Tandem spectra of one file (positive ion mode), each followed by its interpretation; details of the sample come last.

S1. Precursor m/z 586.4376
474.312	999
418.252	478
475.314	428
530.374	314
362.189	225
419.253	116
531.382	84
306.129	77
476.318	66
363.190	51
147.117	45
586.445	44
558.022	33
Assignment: Fragment formulas: 530.374 C32H53NO3P+, 474.312 C28H45NO3P+, 418.252 C24H37NO3P+, 362.189 C20H29NO3P+, 147.117 C11H15+. C36H61NO3P+; most likely C36H60NO3P as [M+H]+. No structure assigned. Class: Benzene and substituted derivatives. Confidence 0.82. RT 9.7 min.
Structure candidates for C36H60NO3P [M+H]+, most likely first: CCCCN(CCCC)P(=O)(Oc1ccc(C(C)(C)C)cc1C(C)(C)C)Oc1ccc(C(C)(C)C)cc1C(C)(C)C (in silico) (11%); CC(C)(C)c1cc(C(C)(C)C)c(OP(N)(=O)Oc2c(C(C)(C)C)cc(C(C)(C)C)cc2C(C)(C)C)c(C(C)(C)C)c1 (in silico) (3%); none of these (86%)

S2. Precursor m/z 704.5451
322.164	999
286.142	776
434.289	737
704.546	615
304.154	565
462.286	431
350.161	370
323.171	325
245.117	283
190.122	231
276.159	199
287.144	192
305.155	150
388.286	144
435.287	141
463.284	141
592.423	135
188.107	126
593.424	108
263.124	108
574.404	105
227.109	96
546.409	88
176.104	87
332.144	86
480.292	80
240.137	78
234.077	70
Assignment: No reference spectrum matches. Candidate ion formulas, none certain: C42H74NO7+ (score 0.84, explains 83%). Top candidate: [M+H]+ of C42H73NO7. RT 10.1 min.

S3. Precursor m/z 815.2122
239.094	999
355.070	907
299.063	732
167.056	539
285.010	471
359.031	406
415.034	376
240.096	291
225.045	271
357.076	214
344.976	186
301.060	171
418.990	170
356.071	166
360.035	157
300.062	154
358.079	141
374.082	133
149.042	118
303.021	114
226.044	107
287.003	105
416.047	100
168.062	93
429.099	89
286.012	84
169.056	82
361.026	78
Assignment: Likely siloxane background ion. Confidence 0.95. RT 10.4 min.

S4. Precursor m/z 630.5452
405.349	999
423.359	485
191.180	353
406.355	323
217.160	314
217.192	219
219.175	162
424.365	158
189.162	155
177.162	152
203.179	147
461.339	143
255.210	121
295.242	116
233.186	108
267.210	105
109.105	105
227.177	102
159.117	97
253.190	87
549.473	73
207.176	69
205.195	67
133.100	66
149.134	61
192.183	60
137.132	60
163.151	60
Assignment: Ion formula probably C40H72NO4+. A better scan would help confirm this. Some main peaks are unassigned, so the spectrum may be mixed. RT 10.1 min.

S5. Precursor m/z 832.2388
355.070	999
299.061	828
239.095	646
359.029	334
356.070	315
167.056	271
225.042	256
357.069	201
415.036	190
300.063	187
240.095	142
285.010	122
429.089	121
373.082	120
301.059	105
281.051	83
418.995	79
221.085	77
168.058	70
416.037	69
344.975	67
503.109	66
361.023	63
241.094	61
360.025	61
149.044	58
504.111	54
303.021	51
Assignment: Likely siloxane background ion. Confidence 0.95. RT 10.2 min.

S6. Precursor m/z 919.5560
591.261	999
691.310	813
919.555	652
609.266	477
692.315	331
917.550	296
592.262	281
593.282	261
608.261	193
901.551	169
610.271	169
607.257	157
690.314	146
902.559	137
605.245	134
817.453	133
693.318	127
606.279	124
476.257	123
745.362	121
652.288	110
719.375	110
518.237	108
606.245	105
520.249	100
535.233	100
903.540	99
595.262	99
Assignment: Ion formula probably C55H75N4O8+. A better scan would help confirm this. Confidence 0.82. RT 9.8 min.

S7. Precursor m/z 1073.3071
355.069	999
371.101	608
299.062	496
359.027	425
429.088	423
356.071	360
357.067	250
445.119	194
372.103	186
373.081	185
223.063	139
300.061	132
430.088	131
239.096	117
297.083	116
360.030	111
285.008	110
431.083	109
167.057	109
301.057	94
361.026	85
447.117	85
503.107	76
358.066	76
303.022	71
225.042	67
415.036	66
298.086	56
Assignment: Likely siloxane background ion. Confidence 0.95. RT 9.7 min.

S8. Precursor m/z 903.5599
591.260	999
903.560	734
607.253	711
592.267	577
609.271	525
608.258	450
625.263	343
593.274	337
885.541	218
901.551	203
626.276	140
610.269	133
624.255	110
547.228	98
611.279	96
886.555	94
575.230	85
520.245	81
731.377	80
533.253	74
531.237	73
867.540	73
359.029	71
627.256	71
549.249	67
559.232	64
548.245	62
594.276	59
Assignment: C55H75N4O7+; most likely C55H74N4O7 as [M+H]+. No structure assigned. Confidence 0.83. RT 10.1 min.
Structure candidates for C55H74N4O7 [M+H]+, most likely first: C=Cc1c(C)c2cc3nc(c4c5nc(cc6[nH]c(cc1[nH]2)c(C)c6CC)C(C)=C5C(=O)OC4(O)C(=O)OC)C(CCC(=O)OCC=C(C)CCCC(C)CCCC(C)CCCC(C)C)C3C (9%); CCC1=C(C)C2=NC1=CC1=C(C)C3=C(O)C(O)(C(=O)OC)C(=C4NC(=CC5=NC(=C2)C(C(C)=O)=C5C)C(C)C4CCC(=O)OCC=C(C)CCCC(C)CCCC(C)CCCC(C)C)C3=N1 (6%); none of these (85%)

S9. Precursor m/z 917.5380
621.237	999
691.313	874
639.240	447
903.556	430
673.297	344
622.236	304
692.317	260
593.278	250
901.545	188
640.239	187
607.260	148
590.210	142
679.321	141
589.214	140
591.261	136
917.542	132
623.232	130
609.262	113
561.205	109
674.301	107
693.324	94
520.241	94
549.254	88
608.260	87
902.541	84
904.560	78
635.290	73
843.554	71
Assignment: Ion formula probably C55H73N4O8+. A better scan would help confirm this. RT 10.2 min.

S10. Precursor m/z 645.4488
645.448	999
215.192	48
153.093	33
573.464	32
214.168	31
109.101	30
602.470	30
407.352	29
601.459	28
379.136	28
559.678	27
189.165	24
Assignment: Ion formula probably C40H62NaO5+. This ion alone may not settle the call. RT 10.1 min.

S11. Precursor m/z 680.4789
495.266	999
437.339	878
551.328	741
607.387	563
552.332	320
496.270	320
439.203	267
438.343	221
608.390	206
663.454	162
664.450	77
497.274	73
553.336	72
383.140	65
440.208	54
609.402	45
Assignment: Tentatively Tris(2,4-di-tert-butylphenyl)phosphate, CC(C)(C)c1ccc(OP(=O)(Oc2ccc(C(C)(C)C)cc2C(C)(C)C)Oc2ccc(C(C)(C)C)cc2C(C)(C)C)c(C(C)(C)C)c1 (C42H63O4P, [M+NH4]+). RT 10.3 min.

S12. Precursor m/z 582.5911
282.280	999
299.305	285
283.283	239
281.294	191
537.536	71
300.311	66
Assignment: Fragment formulas: 299.305 C18H39N2O+, 282.280 C18H36NO+. Likely N-[2-(hexadecanoylamino)ethyl]octadecanamide, CCCCCCCCCCCCCCCCCC(=O)NCCNC(=O)CCCCCCCCCCCCCCC or a close isomer (C36H72N2O2, [M+NH4]+). Confidence 0.71. RT 10.4 min.
Structure candidates for C36H72N2O2 [M+NH4]+, most likely first: N-[2-(hexadecanoylamino)ethyl]octadecanamide, CCCCCCCCCCCCCCCCCC(=O)NCCNC(=O)CCCCCCCCCCCCCCC (71%); none of these (29%)

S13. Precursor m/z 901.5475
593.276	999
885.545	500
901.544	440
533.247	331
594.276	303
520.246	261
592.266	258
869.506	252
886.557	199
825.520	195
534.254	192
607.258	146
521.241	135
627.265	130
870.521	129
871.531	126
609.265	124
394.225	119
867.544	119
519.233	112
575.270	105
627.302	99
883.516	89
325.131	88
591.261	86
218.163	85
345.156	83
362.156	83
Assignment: Fragment formulas: 593.276 C35H37N4O5+, 591.261 C35H35N4O5+, 345.156 C17H21N4O4+. Ion formula probably C55H73N4O7+. Confidence 0.60. RT 9.7 min.

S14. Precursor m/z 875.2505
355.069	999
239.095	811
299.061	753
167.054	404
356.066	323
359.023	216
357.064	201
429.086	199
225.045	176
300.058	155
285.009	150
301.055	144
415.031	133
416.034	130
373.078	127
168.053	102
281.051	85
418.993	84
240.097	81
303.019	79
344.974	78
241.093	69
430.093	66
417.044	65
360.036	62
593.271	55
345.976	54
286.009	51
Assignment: Likely siloxane background ion. Confidence 0.95. RT 10.3 min.

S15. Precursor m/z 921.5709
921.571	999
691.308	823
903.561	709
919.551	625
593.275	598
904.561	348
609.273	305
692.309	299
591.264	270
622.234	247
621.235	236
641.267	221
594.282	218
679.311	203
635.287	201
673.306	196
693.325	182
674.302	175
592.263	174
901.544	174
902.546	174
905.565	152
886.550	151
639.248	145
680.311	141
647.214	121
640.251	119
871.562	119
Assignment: Ion formula probably C55H77N4O8+. RT 10.1 min.

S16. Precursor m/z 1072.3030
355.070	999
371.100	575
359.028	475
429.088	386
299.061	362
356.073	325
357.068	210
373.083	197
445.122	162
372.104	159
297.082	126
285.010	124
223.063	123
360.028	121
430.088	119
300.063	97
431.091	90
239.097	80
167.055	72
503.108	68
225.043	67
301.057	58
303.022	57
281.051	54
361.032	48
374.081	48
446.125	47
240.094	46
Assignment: Likely siloxane background ion. Confidence 0.95. RT 9.8 min.

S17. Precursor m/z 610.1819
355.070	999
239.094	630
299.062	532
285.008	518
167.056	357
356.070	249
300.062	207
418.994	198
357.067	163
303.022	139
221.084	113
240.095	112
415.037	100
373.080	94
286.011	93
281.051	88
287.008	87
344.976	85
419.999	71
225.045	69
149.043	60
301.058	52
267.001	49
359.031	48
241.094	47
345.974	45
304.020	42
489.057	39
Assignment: Likely siloxane background ion. Confidence 0.95. RT 10.1 min.

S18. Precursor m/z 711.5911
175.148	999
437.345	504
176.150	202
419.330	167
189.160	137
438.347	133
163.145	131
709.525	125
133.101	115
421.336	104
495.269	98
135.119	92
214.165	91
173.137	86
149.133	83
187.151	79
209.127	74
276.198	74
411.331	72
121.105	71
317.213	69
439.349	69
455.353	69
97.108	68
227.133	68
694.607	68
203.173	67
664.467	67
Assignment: Fragments: 455.353 C30H47O3+, 175.148 C13H19+, 149.133 C11H17+, 133.101 C10H13+. The ion is C46H79O5+. RT 10.2 min.

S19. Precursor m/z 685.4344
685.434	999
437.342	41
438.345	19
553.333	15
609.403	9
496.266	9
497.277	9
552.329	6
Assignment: Ion formula probably C42H63NaO4P+. This ion alone may not settle the call. RT 10.3 min.

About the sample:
Organism or sample type: Atta texana
Acquired on: maXis
Material: fungus garden
Setting: fungus garden layer D
Method: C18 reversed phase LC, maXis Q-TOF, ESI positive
Extract: dichloromethane-methanol (2:1)
Project: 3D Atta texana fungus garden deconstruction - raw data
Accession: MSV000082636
